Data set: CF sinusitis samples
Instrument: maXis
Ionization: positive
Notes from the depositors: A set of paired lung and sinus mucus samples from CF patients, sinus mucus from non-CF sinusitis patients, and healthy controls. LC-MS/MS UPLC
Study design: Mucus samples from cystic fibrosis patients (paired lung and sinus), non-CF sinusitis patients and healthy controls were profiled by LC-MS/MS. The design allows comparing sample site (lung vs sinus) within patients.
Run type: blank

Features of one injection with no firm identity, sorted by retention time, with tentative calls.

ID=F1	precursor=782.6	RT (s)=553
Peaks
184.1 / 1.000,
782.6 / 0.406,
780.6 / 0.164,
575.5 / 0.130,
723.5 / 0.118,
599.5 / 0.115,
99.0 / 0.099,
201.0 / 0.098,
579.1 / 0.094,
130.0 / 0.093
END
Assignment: Tentative composition C42H82NNaO8P+. This scan alone may not settle the call. (p = 0.84)

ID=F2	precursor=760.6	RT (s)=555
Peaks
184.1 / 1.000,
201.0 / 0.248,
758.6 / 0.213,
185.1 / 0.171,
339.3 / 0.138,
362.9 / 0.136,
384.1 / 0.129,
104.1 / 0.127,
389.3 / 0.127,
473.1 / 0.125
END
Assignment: Ion formula C42H83NO8P+; adduct and structure open. This scan alone may not settle the call.

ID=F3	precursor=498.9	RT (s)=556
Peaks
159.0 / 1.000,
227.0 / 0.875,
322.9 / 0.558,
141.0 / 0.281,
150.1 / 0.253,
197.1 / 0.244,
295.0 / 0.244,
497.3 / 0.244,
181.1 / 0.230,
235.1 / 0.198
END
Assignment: Reads as inorganic or metal-containing ion. This scan alone may not settle the call. (p = 0.71)

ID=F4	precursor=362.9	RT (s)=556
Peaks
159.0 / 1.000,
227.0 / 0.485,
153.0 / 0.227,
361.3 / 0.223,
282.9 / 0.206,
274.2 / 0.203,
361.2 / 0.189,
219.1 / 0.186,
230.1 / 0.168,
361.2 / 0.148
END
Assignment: Reads as inorganic or metal-containing ion. This scan alone may not settle the call. (p = 0.73)

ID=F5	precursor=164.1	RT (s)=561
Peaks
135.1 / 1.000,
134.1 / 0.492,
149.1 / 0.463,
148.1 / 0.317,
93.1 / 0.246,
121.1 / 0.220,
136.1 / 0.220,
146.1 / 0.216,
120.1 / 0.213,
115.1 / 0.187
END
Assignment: Tentative composition C11H18N+. This scan alone may not settle the call.

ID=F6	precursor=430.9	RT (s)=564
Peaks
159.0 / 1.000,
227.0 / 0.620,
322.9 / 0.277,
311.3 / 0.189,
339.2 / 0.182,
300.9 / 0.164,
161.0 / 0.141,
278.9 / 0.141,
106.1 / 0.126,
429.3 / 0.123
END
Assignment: Reads as inorganic or metal-containing ion. This scan alone may not settle the call. (p = 0.72)

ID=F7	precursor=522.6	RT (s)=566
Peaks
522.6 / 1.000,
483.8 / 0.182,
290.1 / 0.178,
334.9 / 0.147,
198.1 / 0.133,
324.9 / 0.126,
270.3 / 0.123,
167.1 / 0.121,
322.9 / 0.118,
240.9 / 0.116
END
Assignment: Tentative composition C36H76N+. This scan alone may not settle the call.

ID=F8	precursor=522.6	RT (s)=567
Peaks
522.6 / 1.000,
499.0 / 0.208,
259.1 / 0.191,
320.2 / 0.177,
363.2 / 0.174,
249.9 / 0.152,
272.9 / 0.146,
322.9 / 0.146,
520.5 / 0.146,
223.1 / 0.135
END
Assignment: Tentative composition C36H76N+. This scan alone may not settle the call.

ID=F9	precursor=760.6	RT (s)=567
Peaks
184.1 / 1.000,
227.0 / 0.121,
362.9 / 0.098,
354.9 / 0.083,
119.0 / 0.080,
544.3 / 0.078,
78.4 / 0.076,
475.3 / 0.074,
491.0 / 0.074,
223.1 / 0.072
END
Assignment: A weak lead: PC 34:1, C42H82NO8P, [M+H]+. This scan alone may not settle the call. (p = 0.68)

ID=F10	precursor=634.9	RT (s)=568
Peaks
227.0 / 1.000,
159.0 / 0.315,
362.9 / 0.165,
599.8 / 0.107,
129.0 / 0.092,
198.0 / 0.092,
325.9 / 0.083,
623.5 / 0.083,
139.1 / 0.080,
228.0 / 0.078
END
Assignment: Reads as inorganic or metal-containing ion. This scan alone may not settle the call. (p = 0.77)

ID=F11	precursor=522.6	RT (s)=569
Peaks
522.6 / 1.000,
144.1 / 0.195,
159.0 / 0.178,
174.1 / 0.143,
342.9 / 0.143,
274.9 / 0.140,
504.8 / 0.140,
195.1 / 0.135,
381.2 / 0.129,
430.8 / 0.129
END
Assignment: Tentative composition C36H76N+. This scan alone may not settle the call.

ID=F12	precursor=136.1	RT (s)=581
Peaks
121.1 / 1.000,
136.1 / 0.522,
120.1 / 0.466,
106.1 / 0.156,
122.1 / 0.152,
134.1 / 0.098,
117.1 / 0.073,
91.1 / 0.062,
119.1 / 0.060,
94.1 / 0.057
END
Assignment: Tentative composition C9H14N+. This scan alone may not settle the call. (p = 0.72)

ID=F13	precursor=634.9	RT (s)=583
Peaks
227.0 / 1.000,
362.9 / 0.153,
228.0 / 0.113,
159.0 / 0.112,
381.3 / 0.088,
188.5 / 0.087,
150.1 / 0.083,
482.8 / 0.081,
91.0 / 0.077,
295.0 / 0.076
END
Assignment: Reads as inorganic or metal-containing ion. This scan alone may not settle the call. (p = 0.77)

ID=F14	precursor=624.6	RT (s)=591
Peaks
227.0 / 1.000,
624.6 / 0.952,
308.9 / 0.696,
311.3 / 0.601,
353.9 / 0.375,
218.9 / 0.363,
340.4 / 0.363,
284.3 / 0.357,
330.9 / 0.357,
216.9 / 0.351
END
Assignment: Tentative composition C40H82NO3+. This scan alone may not settle the call.

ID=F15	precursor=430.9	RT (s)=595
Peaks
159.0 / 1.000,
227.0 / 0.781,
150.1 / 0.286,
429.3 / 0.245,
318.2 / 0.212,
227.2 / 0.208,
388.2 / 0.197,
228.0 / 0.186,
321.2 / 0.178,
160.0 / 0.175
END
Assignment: Reads as inorganic or metal-containing ion. This scan alone may not settle the call. (p = 0.76)

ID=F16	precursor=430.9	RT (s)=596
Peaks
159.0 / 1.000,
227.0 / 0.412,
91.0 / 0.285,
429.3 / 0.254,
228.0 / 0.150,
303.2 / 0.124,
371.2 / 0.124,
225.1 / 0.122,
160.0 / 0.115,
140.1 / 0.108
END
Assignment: Reads as inorganic or metal-containing ion. This scan alone may not settle the call. (p = 0.64)

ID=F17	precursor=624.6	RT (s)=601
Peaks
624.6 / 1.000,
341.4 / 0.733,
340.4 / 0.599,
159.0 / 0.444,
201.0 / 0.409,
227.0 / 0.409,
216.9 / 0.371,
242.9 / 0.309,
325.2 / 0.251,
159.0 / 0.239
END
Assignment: Tentative composition C40H82NO3+. This scan alone may not settle the call.

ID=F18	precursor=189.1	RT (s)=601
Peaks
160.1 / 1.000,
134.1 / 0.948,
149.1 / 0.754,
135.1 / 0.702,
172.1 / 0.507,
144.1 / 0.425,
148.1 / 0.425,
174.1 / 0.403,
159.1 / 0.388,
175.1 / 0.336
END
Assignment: Ion formula C12H17N2+; adduct and structure open. This scan alone may not settle the call.

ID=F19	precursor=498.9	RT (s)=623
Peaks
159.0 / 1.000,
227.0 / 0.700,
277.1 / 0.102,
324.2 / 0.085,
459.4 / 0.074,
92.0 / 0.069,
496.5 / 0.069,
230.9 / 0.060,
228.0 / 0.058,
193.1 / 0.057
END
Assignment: Reads as inorganic or metal-containing ion. This scan alone may not settle the call. (p = 0.55)

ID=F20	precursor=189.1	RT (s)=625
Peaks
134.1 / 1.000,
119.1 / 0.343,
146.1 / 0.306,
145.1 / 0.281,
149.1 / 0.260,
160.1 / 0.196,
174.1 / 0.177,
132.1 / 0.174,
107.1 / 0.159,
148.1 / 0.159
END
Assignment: Ion formula C12H17N2+; adduct and structure open. This scan alone may not settle the call.

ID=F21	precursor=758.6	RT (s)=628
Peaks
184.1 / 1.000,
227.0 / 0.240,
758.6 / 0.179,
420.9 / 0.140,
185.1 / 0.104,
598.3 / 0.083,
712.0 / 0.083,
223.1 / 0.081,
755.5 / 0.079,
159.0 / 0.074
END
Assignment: Ion C42H81NO8P+, likely [M+H]+ of C42H80NO8P; structure open. This scan alone may not settle the call. (p = 0.92)

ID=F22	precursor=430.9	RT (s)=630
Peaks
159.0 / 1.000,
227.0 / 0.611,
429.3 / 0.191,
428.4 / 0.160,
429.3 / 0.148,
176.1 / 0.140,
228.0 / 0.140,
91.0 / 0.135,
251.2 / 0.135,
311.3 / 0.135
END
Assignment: Reads as inorganic or metal-containing ion. This scan alone may not settle the call. (p = 0.57)

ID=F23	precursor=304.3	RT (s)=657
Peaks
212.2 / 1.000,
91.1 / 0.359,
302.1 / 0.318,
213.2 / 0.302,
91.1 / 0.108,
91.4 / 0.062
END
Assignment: Tentative composition C21H38N+. This scan alone may not settle the call.

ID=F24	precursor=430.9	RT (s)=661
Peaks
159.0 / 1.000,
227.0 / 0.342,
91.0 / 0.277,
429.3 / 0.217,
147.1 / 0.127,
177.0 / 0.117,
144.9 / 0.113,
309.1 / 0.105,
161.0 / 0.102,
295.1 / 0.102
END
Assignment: Reads as inorganic or metal-containing ion. This scan alone may not settle the call. (p = 0.64)

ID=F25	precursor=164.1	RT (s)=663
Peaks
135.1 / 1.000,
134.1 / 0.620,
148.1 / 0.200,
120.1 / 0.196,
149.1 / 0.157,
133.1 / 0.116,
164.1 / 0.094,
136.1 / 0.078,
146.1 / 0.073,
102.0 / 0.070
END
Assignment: Tentative composition C11H18N+. This scan alone may not settle the call.

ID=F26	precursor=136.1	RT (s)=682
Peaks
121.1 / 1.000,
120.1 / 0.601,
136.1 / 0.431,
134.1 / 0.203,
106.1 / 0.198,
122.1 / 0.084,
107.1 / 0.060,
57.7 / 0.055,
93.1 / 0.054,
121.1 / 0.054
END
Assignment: Tentative composition C9H14N+. This scan alone may not settle the call. (p = 0.79)

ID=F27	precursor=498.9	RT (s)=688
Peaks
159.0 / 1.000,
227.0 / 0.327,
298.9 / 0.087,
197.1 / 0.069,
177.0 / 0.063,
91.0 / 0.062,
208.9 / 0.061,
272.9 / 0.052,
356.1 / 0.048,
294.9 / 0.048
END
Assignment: Reads as inorganic or metal-containing ion. This scan alone may not settle the call. (p = 0.61)

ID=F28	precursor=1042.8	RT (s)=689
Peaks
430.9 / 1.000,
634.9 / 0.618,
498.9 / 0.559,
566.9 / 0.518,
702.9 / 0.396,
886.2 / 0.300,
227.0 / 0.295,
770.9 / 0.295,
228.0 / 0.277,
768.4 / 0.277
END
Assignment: Tentative composition C64H109NNaO8+. This ion alone may not settle the call.

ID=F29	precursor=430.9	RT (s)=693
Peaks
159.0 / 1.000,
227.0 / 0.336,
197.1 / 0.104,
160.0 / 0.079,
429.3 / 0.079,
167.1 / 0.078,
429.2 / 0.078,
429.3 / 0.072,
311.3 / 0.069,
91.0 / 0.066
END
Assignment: Reads as inorganic or metal-containing ion. This scan alone may not settle the call. (p = 0.53)

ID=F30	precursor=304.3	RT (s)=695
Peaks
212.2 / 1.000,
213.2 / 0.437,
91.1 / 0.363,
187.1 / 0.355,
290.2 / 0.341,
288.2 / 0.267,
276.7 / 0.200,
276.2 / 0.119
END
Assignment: Tentative composition C21H38N+. This scan alone may not settle the call.
